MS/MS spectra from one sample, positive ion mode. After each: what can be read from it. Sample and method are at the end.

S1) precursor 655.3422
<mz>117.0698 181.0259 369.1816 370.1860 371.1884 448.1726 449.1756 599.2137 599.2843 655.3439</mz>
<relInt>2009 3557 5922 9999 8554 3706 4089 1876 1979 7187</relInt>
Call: Small ions: 117.0698 C9H9+. No formula scored well. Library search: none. Retention time: 1576 s.

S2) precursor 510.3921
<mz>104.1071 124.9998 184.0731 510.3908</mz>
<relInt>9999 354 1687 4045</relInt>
<ion>"C5H14NO+" "" "C5H15NO4P+" "C26H57NO6P+ (precursor)"</ion>
Call: Likely the lipid LPC O-18:0 (C26H56NO6P, [M+H]+). Retention time: 1574 s.

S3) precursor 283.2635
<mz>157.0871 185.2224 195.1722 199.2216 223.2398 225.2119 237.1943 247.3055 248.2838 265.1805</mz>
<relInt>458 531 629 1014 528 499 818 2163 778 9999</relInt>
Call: Composition C18H35O2+; not identified further. This scan alone may not settle the call. Some main peaks are unassigned, so the spectrum may be mixed. Retention time: 1569 s.

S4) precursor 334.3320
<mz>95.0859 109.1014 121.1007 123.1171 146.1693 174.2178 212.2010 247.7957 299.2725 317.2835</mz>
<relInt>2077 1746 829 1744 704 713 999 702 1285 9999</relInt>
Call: Best ion formula, uncertain: C19H44NO3+. Another ion of the same compound would help confirm this. Retention time: 1587 s.

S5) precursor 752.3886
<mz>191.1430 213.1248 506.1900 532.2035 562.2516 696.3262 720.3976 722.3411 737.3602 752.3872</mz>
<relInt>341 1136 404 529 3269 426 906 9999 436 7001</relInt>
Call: Ranked ion formulas (unconfirmed): C42H55N3NaO8+ (score 0.08, explains 93%). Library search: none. Retention time: 1595 s.

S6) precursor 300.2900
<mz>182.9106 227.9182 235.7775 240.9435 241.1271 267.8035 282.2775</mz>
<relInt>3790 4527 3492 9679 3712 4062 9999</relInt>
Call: Composition C18H38NO2+; not identified further. Retention time: 1567 s.

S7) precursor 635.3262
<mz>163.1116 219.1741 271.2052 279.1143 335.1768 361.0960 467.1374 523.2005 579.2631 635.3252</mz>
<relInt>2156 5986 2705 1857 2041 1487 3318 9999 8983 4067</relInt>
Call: Mass differences fit C4H8 to 579.2631. Ranked ion formulas (unconfirmed): C34H53O7P2+ (score 0.23, explains 100%). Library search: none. Retention time: 1599 s.

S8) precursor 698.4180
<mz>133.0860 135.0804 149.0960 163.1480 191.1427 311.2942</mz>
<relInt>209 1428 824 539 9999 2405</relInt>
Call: Small ions: 163.1480 C12H19+, 135.0804 C9H11O+. No formula scored well. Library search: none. Retention time: 1586 s.

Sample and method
Source: Homo sapiens
Instrument: LTQ Orbitrap Velos
Time: 12 h
Method: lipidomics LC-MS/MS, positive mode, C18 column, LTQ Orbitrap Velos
Treatment: mock infection
Extract: MPLEx chloroform/methanol, organic phase (lipids)
Material: cultured lung cells, lipid extract
Strain: Calu-3
Data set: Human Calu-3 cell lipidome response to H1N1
